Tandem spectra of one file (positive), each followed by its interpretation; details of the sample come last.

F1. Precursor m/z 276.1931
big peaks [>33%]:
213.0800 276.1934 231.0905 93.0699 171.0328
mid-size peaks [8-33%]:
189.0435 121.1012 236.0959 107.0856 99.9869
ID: Composition C15H27NNaO2+; not identified further. This ion alone may not settle the call. Some main peaks are unassigned, so the spectrum may be mixed. It comes off at 315 s.

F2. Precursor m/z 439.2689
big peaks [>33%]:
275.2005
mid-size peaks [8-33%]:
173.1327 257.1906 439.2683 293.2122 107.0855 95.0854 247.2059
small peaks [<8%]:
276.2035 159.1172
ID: Best ion formula, uncertain: C24H39O7+. It comes off at 315 s.
Peaks: 95.0854 = C7H11+; 107.0855 = C8H11+; 159.1172 = C12H15+; 173.1327 = C13H17+; 247.2059 = C17H27O+; 257.1906 = C18H25O+; 275.2005 = C18H27O2+; 293.2122 = C18H29O3+; 439.2683 = precursor

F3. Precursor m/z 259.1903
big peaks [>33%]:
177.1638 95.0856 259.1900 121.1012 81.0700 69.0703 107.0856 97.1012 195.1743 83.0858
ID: Likely Tetradecanedioic acid, O=C(O)CCCCCCCCCCCCC(=O)O or a close isomer (C14H26O4, [M+H]+). It comes off at 316 s.
Candidates for C14H26O4 [M+H]+, with the chance of each: 0.70 Tetradecanedioic acid, O=C(O)CCCCCCCCCCCCC(=O)O; 0.30 none of these
Peaks: 69.0703 = C5H9+; 81.0700 = C6H9+; 83.0858 = C6H11+; 95.0856 = C7H11+; 97.1012 = C7H13+; 107.0856 = C8H11+; 121.1012 = C9H13+; 177.1638 = C13H21+ (loss of CH6O4); 195.1743 = C13H23O+ (loss of CH2O2 + H2O); 259.1900 = precursor

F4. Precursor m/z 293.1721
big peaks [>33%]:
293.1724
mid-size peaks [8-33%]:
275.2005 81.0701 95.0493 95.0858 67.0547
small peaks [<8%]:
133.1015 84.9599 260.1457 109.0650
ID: Ion C15H26NaO4+, likely [M+Na]+ of C15H26O4; structure open. It comes off at 316 s.
Peaks: 67.0547 = C5H7+; 81.0701 = C6H9+; 95.0493 = C6H7O+; 95.0858 = C7H11+; 109.0650 = C7H9O+; 133.1015 = C10H13+; 293.1724 = precursor

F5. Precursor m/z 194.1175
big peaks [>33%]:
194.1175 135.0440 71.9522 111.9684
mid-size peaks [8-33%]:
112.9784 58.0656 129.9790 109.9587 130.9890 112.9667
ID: Ion C11H16NO2+, likely [M]+ of C11H16NO2; structure open. It comes off at 316 s.

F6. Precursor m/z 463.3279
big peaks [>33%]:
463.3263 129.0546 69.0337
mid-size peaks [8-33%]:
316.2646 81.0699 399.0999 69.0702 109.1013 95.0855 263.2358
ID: Best ion formula, uncertain: C24H47O8+. This scan alone may not settle the call. It comes off at 317 s.
Candidates for C24H46O8 [M+H]+, with the chance of each: 0.06 CCCCCCCCC1OC1CCCCCCCC(=O)OCC(O)C(O)C(O)C(O)CO; 0.05 CCCCCCCCC(O)C(O)CCCCCCCC(=O)OCC(O)C1OCC(O)C1O (in silico); 0.89 none of these
Peaks: 69.0337 = C4H5O+; 69.0702 = C5H9+; 81.0699 = C6H9+; 95.0855 = C7H11+; 109.1013 = C8H13+; 129.0546 = C6H9O3+; 463.3263 = precursor

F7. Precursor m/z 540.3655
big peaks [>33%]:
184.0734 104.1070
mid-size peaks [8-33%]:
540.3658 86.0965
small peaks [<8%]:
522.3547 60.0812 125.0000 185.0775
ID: Ion C26H55NO8P+, likely [M+H]+ of C26H54NO8P; structure open. Likely class: Glycerophospholipids. It comes off at 318 s.
Peaks: 60.0812 = C3H10N+; 86.0965 = C5H12N+; 104.1070 = C5H14NO+; 184.0734 = C5H15NO4P+; 522.3547 = C26H53NO7P+ (loss of H2O); 540.3658 = precursor

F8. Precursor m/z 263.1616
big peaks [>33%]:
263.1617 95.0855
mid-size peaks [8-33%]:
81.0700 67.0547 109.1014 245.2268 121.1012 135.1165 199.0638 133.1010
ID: Best ion formula, uncertain: C14H24NaO3+. It comes off at 318 s.
Peaks: 67.0547 = C5H7+; 81.0700 = C6H9+; 95.0855 = C7H11+; 109.1014 = C8H13+; 121.1012 = C9H13+; 133.1010 = C10H13+; 135.1165 = C10H15+; 263.1617 = precursor

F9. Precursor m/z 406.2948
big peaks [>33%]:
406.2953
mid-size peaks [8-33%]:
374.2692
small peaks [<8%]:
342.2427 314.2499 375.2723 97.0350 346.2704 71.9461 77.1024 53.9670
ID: Best ion formula, uncertain: C24H40NO4+. This scan alone may not settle the call. It comes off at 318 s.
Candidates for C24H39NO4 [M+H]+, with the chance of each: 0.09 COC1(C)CCCC2(C)CC3OC(=O)C(CNCCC4=CCCCC4)C3CC21O; 0.04 4-[(16-methoxy-16-oxohexadecyl)amino]benzoic acid, COC(=O)CCCCCCCCCCCCCCCNc1ccc(C(=O)O)cc1; 0.87 none of these
Peaks: 342.2427 = C22H32NO2+ (loss of C2H8O2); 374.2692 = C23H36NO3+ (loss of CH4O); 406.2953 = precursor

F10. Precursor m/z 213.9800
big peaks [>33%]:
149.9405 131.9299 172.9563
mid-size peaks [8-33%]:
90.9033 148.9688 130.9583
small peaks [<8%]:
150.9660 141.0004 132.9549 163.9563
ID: Reads as inorganic or metal-containing ion. It comes off at 319 s.

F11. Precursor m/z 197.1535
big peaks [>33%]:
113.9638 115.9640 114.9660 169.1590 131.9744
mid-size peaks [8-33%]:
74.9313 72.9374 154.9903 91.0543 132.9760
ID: Best ion formula, uncertain: C12H21O2+. Some main peaks are unassigned, so the spectrum may be mixed. It comes off at 319 s.

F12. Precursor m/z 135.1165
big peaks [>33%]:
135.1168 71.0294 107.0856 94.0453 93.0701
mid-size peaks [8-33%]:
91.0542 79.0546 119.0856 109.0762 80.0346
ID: Composition C10H15+; not identified further. It comes off at 320 s.

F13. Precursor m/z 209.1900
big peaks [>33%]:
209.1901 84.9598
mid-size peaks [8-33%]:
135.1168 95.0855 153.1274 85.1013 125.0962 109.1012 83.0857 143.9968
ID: Composition C14H25O+; not identified further. It comes off at 320 s.
Candidates for C14H26O2 [M+H-H2O]+, with the chance of each: 0.30 2,4,7,9-Tetramethyl-5-decyne-4,7-diol, CC(C)CC(C)(O)C#CC(C)(O)CC(C)C; 0.70 none of these
Peaks: 83.0857 = C6H11+; 85.1013 = C6H13+; 95.0855 = C7H11+; 109.1012 = C8H13+; 125.0962 = C8H13O+ (loss of C6H12); 135.1168 = C10H15+ (loss of C4H10O); 153.1274 = C10H17O+ (loss of C4H8); 209.1901 = precursor

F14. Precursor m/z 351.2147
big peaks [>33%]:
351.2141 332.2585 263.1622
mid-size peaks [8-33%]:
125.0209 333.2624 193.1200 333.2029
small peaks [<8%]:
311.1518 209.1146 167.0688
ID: Best ion formula, uncertain: C18H32NaO5+. This scan alone may not settle the call. It comes off at 320 s.
Peaks: 125.0209 = C4H6NaO3+; 167.0688 = C7H12NaO3+; 193.1200 = C10H18NaO2+; 209.1146 = C10H18NaO3+; 263.1622 = C14H24NaO3+ (loss of C4H8O2); 333.2029 = C18H30NaO4+ (loss of H2O); 351.2141 = precursor

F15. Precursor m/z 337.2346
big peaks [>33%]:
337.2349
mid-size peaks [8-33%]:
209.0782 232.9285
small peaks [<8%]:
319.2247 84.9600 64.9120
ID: Best ion formula, uncertain: C18H34NaO4+. It comes off at 321 s.
Peaks: 209.0782 = C9H14NaO4+; 319.2247 = C18H32NaO3+ (loss of H2O); 337.2349 = precursor

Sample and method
Sample origin: Mus musculus
MS platform: Q Exactive
Sample: extract: methanol-water (4:1); treatment: sleep deprivation; method: C18 reverse phase, positive mode, Q Exactive; material: serum; strain: C57BL/6N
Project: ONR Primary - plasma
Keywords: sleep, GNPS, plasma, metabolomics
